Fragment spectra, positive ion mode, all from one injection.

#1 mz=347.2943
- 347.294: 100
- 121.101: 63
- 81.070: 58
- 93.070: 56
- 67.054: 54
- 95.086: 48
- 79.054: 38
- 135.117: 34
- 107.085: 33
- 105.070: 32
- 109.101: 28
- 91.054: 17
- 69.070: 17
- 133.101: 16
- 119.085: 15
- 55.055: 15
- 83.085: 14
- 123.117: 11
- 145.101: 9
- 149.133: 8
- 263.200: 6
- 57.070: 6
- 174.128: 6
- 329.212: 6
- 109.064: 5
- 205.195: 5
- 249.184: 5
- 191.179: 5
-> Likely the lipid FA 23:4 (C23H38O2, [M+H]+). Estimated probability 0.71. Observed at 0.2 min.
Peak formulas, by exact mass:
  347.294 = precursor
  263.200 = C17H27O2+ (loss of C6H12)
  249.184 = C16H25O2+ (loss of C7H14)
  205.195 = C15H25+
  191.179 = C14H23+
  149.133 = C11H17+
  145.101 = C11H13+
  135.117 = C10H15+
  133.101 = C10H13+
  123.117 = C9H15+
  121.101 = C9H13+
  119.085 = C9H11+
  109.101 = C8H13+
  109.064 = C7H9O+
  107.085 = C8H11+
  105.070 = C8H9+
  95.086 = C7H11+
  93.070 = C7H9+
  91.054 = C7H7+
  83.085 = C6H11+
  81.070 = C6H9+
  79.054 = C6H7+
  69.070 = C5H9+
  67.054 = C5H7+
  57.070 = C4H9+
  55.055 = C4H7+

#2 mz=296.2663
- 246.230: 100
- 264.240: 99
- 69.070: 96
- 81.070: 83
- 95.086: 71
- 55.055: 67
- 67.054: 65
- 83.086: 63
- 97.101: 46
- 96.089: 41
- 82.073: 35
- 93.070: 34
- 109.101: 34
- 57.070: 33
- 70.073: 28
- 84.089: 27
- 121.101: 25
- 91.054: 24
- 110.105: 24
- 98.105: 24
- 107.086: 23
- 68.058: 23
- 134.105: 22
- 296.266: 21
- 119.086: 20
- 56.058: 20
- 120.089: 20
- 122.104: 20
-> The ion is C19H35O2+. Likely class: Fatty Acyls. The selected precursor is its M+1 isotope peak. Estimated probability 0.98. Observed at 0.2 min.

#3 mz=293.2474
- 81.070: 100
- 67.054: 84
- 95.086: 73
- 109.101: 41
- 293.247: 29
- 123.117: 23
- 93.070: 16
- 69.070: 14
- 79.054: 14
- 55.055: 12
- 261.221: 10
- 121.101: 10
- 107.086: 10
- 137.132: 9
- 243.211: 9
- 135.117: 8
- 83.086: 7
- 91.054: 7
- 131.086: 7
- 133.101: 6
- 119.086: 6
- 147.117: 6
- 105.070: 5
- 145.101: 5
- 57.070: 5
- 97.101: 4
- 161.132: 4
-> A weak lead: FA 18:3 methyl ester, C19H32O2, [M+H]+. Estimated probability 0.59. Observed at 0.2 min.
Peak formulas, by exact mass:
  293.247 = precursor
  261.221 = C18H29O+ (loss of CH4O)
  243.211 = C18H27+ (loss of CH6O2)
  161.132 = C12H17+
  147.117 = C11H15+
  145.101 = C11H13+
  137.132 = C10H17+
  135.117 = C10H15+
  133.101 = C10H13+
  131.086 = C10H11+
  123.117 = C9H15+
  121.101 = C9H13+
  119.086 = C9H11+
  109.101 = C8H13+
  107.086 = C8H11+
  105.070 = C8H9+
  97.101 = C7H13+
  95.086 = C7H11+
  93.070 = C7H9+
  91.054 = C7H7+
  83.086 = C6H11+
  81.070 = C6H9+
  79.054 = C6H7+
  69.070 = C5H9+
  67.054 = C5H7+
  57.070 = C4H9+
  55.055 = C4H7+

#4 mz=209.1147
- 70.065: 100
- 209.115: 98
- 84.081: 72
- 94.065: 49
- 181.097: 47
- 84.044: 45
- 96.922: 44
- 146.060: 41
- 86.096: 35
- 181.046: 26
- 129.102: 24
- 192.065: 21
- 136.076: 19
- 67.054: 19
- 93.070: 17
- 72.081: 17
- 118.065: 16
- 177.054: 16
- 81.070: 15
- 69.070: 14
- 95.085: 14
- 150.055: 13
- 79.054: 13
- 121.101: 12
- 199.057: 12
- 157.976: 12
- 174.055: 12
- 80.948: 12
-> Low-mass fragments fit 136.076 C8H10NO+, 129.102 C6H13N2O+, 95.085 C7H11+, 86.096 C5H12N+, 84.081 C5H10N+, 81.070 C6H9+, 72.081 C4H10N+, 70.065 C4H8N+, 69.070 C5H9+, 67.054 C5H7+. Observed at 0.4 min.

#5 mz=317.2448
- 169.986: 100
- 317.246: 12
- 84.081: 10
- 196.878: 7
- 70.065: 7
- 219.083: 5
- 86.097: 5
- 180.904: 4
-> Low-mass fragments fit 86.097 C5H12N+, 84.081 C5H10N+, 70.065 C4H8N+. Observed at 0.4 min.

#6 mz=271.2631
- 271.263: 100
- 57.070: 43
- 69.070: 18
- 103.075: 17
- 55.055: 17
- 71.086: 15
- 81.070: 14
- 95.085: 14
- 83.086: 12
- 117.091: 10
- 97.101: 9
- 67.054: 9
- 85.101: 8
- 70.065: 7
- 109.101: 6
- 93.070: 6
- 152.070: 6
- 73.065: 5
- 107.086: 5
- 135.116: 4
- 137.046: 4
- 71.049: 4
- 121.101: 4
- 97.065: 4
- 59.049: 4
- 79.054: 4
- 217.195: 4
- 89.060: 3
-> Low-mass fragments fit 117.091 C6H13O2+, 103.075 C5H11O2+, 97.101 C7H13+, 89.060 C4H9O2+, 85.101 C6H13+, 83.086 C6H11+, 73.065 C4H9O+, 71.086 C5H11+, 71.049 C4H7O+, 70.065 C4H8N+, 69.070 C5H9+, 67.054 C5H7+, 59.049 C3H7O+, 57.070 C4H9+, 55.055 C4H7+. Observed at 0.7 min.

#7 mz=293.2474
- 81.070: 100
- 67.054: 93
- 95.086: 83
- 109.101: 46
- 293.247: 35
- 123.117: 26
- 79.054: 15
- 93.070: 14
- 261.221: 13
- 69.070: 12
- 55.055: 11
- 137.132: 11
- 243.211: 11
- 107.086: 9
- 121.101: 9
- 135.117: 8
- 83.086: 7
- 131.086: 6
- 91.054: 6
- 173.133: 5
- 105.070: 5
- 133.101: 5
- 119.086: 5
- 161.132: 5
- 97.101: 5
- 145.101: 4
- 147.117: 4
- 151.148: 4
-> A weak lead: FA 18:3 methyl ester, C19H32O2, [M+H]+. Estimated probability 0.59. Observed at 1.0 min.
Peak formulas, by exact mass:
  293.247 = precursor
  261.221 = C18H29O+ (loss of CH4O)
  243.211 = C18H27+ (loss of CH6O2)
  161.132 = C12H17+
  151.148 = C11H19+
  147.117 = C11H15+
  145.101 = C11H13+
  137.132 = C10H17+
  135.117 = C10H15+
  133.101 = C10H13+
  131.086 = C10H11+
  123.117 = C9H15+
  121.101 = C9H13+
  119.086 = C9H11+
  109.101 = C8H13+
  107.086 = C8H11+
  105.070 = C8H9+
  97.101 = C7H13+
  95.086 = C7H11+
  93.070 = C7H9+
  91.054 = C7H7+
  83.086 = C6H11+
  81.070 = C6H9+
  79.054 = C6H7+
  69.070 = C5H9+
  67.054 = C5H7+
  55.055 = C4H7+

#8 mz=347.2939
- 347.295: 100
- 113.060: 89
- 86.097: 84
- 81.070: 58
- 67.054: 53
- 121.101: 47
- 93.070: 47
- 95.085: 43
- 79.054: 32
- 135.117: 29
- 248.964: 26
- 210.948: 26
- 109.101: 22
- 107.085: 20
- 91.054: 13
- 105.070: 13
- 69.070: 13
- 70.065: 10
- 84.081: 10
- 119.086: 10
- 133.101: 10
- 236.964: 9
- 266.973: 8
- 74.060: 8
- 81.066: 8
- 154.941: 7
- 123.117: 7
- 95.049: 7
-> Low-mass fragments fit 135.117 C10H15+, 133.101 C10H13+, 123.117 C9H15+, 121.101 C9H13+, 119.086 C9H11+, 113.060 C6H9O2+, 109.101 C8H13+, 107.085 C8H11+, 105.070 C8H9+, 95.085 C7H11+, 95.049 C6H7O+, 93.070 C7H9+, 91.054 C7H7+, 86.097 C5H12N+, 84.081 C5H10N+, 81.070 C6H9+, 79.054 C6H7+, 74.060 C3H8NO+, 70.065 C4H8N+, 69.070 C5H9+, 67.054 C5H7+. Observed at 1.0 min.

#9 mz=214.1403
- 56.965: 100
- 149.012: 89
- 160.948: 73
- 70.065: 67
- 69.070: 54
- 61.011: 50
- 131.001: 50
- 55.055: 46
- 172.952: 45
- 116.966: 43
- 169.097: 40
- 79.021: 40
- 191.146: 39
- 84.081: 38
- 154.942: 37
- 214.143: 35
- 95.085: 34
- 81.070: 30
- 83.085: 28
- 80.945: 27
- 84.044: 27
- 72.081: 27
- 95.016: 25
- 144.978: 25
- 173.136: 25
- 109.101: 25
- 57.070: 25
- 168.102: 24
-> Low-mass fragments fit 72.081 C4H10N+, 57.070 C4H9+. Observed at 1.2 min.

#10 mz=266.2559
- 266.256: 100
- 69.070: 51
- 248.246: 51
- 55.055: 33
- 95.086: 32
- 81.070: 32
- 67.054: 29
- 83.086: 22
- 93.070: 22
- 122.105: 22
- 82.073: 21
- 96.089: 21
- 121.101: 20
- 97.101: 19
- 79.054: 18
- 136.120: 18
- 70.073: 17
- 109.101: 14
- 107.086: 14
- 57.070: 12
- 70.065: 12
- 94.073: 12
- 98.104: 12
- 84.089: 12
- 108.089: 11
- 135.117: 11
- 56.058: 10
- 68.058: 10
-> Mass differences fit H2O to 248.246. Low-mass fragments fit 57.070 C4H9+, 55.055 C4H7+. Observed at 1.4 min.

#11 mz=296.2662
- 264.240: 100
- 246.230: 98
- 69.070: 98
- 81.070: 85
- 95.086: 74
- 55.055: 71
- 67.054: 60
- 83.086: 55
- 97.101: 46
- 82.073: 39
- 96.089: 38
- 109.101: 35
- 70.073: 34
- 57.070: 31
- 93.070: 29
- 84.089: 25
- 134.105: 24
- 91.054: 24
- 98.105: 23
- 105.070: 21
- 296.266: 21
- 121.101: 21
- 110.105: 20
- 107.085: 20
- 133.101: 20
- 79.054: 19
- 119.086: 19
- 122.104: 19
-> The ion is C19H35O2+. The selected precursor is its M+1 isotope peak. Estimated probability 0.98. Observed at 1.6 min.

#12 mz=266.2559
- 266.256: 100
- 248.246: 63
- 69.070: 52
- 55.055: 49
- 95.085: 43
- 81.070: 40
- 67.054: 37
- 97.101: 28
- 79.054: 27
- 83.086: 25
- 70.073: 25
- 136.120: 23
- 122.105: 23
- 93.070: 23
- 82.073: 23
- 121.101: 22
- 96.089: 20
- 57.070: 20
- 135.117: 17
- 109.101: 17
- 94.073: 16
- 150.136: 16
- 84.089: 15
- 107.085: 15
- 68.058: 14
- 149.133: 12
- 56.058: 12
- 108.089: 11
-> Mass differences fit H2O to 248.246. Low-mass fragments fit 57.070 C4H9+, 55.055 C4H7+. Observed at 2.0 min.

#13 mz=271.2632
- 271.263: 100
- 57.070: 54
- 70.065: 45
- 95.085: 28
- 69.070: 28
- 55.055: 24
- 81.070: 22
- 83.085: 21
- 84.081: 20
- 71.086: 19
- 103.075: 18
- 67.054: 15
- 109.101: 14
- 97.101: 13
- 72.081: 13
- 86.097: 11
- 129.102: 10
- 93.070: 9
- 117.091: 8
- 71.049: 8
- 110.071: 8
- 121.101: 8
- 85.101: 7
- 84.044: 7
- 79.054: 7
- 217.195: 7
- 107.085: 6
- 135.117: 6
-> Low-mass fragments fit 117.091 C6H13O2+, 103.075 C5H11O2+, 97.101 C7H13+, 85.101 C6H13+, 83.085 C6H11+, 71.086 C5H11+, 71.049 C4H7O+, 70.065 C4H8N+, 69.070 C5H9+, 67.054 C5H7+, 57.070 C4H9+, 55.055 C4H7+. Observed at 2.3 min.

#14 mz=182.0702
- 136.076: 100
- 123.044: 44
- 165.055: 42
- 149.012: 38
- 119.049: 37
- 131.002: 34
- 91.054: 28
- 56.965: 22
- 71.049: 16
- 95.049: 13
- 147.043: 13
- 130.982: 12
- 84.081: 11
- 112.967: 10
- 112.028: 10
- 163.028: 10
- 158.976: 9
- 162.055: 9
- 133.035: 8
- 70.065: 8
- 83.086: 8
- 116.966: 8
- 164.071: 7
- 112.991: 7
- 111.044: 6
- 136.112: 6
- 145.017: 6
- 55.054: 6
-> Low-mass fragments fit 136.076 C8H10NO+, 123.044 C7H7O2+, 111.044 C6H7O2+, 91.054 C7H7+, 71.049 C4H7O+, 70.065 C4H8N+. Observed at 2.4 min.

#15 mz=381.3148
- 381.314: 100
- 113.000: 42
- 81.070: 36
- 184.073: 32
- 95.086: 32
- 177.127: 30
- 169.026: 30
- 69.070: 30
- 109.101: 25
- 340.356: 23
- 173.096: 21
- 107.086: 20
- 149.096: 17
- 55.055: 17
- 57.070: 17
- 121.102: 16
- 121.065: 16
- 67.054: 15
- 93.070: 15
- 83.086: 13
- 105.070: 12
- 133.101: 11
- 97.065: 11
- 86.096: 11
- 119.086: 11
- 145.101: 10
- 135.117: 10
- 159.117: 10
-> Low-mass fragments fit 159.117 C12H15+, 149.096 C10H13O+, 145.101 C11H13+, 135.117 C10H15+, 133.101 C10H13+, 121.102 C9H13+, 121.065 C8H9O+, 119.086 C9H11+, 109.101 C8H13+, 107.086 C8H11+, 105.070 C8H9+, 97.065 C6H9O+, 95.086 C7H11+, 93.070 C7H9+, 86.096 C5H12N+, 83.086 C6H11+, 81.070 C6H9+, 69.070 C5H9+, 67.054 C5H7+, 57.070 C4H9+, 55.055 C4H7+. Observed at 3.6 min.

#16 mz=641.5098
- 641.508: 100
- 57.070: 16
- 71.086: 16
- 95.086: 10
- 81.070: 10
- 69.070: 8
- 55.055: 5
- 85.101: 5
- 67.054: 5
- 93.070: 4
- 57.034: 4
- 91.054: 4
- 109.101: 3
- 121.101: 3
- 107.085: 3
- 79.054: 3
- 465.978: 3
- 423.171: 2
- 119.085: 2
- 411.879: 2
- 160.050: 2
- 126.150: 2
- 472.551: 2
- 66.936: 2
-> Likely formula C39H70O5 ([M+Na]+, ion C39H70NaO5+). Estimated probability 0.78. Observed at 4.4 min.
Peak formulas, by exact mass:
  641.508 = precursor
  160.050 = C8H9NaO2+•
  121.101 = C9H13+
  119.085 = C9H11+
  109.101 = C8H13+
  107.085 = C8H11+
  95.086 = C7H11+
  93.070 = C7H9+
  91.054 = C7H7+
  85.101 = C6H13+
  81.070 = C6H9+
  79.054 = C6H7+
  71.086 = C5H11+
  69.070 = C5H9+
  67.054 = C5H7+
  57.070 = C4H9+
  57.034 = C3H5O+
  55.055 = C4H7+

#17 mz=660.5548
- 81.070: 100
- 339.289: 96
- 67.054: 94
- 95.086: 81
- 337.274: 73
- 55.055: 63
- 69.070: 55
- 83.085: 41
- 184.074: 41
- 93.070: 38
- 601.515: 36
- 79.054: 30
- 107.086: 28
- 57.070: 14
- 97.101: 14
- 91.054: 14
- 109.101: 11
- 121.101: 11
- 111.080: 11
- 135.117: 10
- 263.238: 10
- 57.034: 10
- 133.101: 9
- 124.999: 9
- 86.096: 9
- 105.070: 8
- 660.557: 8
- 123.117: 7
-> Tentative formulas, best first: C41H74NO5+ 0.85. If C41H74NO5+: main product ions: 339.289 C21H39O3+, 337.274 C21H37O3+, 135.117 C10H15+, 133.101 C10H13+, 123.117 C9H15+, 121.101 C9H13+, 111.080 C7H11O+, 109.101 C8H13+, 107.086 C8H11+, 105.070 C8H9+, 97.101 C7H13+, 95.086 C7H11+, 93.070 C7H9+, 91.054 C7H7+, 83.085 C6H11+, 81.070 C6H9+, 79.054 C6H7+, 69.070 C5H9+, 67.054 C5H7+, 57.070 C4H9+, 57.034 C3H5O+, 55.055 C4H7+. Observed at 4.5 min.

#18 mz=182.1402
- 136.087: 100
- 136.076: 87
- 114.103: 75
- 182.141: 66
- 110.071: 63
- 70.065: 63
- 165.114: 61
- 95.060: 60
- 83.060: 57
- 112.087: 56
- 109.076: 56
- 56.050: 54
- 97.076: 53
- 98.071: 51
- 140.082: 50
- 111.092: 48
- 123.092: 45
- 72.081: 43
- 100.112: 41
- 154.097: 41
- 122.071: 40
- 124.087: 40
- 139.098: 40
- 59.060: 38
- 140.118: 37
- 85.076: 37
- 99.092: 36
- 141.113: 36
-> Best ion formula, uncertain: C8H16N5+. Estimated probability 0.69. Observed at 5.4 min.
Peak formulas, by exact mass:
  182.141 = precursor
  165.114 = C8H13N4+ (loss of NH3)
  141.113 = C6H13N4+ (loss of C2H3N)
  140.118 = C7H14N3+ (loss of CH2N2)
  139.098 = C6H11N4+ (loss of C2H5N)
  136.087 = C7H10N3+ (loss of CH6N2)
  124.087 = C6H10N3+ (loss of C2H6N2)
  123.092 = C7H11N2+ (loss of CH5N3)
  122.071 = C6H8N3+ (loss of C2H8N2)
  114.103 = C5H12N3+ (loss of C3H4N2)
  112.087 = C5H10N3+ (loss of C3H6N2)
  111.092 = C6H11N2+ (loss of C2H5N3)
  110.071 = C5H8N3+ (loss of C3H8N2)
  109.076 = C6H9N2+ (loss of C2H7N3)
  100.112 = C6H14N+ (loss of C2H2N4)
  99.092 = C5H11N2+ (loss of C3H5N3)
  98.071 = C4H8N3+ (loss of C4H8N2)
  97.076 = C5H9N2+ (loss of C3H7N3)
  95.060 = C5H7N2+ (loss of C3H9N3)
  85.076 = C4H9N2+ (loss of C4H7N3)
  83.060 = C4H7N2+ (loss of C4H9N3)
  72.081 = C4H10N+
  70.065 = C4H8N+
  59.060 = C2H7N2+
  56.050 = C3H6N+

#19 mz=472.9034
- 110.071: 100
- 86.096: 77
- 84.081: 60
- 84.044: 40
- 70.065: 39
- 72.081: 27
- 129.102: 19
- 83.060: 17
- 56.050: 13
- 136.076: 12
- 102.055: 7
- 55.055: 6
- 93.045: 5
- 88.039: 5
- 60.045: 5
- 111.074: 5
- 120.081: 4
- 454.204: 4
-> Low-mass fragments fit 136.076 C8H10NO+, 129.102 C6H13N2O+, 110.071 C5H8N3+, 102.055 C4H8NO2+, 93.045 C5H5N2+, 88.039 C3H6NO2+, 86.096 C5H12N+, 84.081 C5H10N+, 84.044 C4H6NO+, 83.060 C4H7N2+, 72.081 C4H10N+, 70.065 C4H8N+, 56.050 C3H6N+, 55.055 C4H7+. Observed at 6.1 min.

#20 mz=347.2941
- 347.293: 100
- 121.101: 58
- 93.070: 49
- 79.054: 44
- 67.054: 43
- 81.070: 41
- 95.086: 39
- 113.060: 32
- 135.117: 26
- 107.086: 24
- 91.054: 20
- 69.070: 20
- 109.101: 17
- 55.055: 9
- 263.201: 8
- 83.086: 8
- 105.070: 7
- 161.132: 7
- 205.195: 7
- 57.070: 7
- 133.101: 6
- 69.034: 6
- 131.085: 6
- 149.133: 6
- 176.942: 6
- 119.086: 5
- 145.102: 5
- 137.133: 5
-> A weak lead: FA 22:4 methyl ester, C23H38O2, [M+H]+. Estimated probability 0.59. Observed at 6.6 min.
Peak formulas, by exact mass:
  347.293 = precursor
  263.201 = C17H27O2+ (loss of C6H12)
  205.195 = C15H25+
  161.132 = C12H17+
  149.133 = C11H17+
  145.102 = C11H13+
  137.133 = C10H17+
  135.117 = C10H15+
  133.101 = C10H13+
  131.085 = C10H11+
  121.101 = C9H13+
  119.086 = C9H11+
  113.060 = C6H9O2+
  109.101 = C8H13+
  107.086 = C8H11+
  105.070 = C8H9+
  95.086 = C7H11+
  93.070 = C7H9+
  91.054 = C7H7+
  83.086 = C6H11+
  81.070 = C6H9+
  79.054 = C6H7+
  69.070 = C5H9+
  69.034 = C4H5O+
  67.054 = C5H7+
  57.070 = C4H9+
  55.055 = C4H7+

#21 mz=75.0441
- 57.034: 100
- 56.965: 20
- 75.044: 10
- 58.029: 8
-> Likely formula C3H6O2 ([M+H]+, ion C3H7O2+). Estimated probability 0.98. Observed at 7.5 min.
Possible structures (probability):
  16% propionate, CCC(=O)O as [M+H]+
  13% Reuterin, O=CCCO as [M+H]+
  11% Hydroxyacetone, CC(=O)CO as [M+H]+
  5% Glycerol, OCC(O)CO as [M+H-H2O]+
  55% none of these
Peak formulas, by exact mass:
  75.044 = precursor
  57.034 = C3H5O+ (loss of H2O)

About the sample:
Organism or sample type: Mus musculus
Acquired on: Q Exactive
Time: 89 days post infection
Health: Chagas disease
Method: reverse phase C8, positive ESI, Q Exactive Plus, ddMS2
Treatment: Trypanosoma cruzi infection
Material: large intestine tissue
Setting: 2.5 cm from anus
Project: Mice GIMap Large-Intestine Positive
Repository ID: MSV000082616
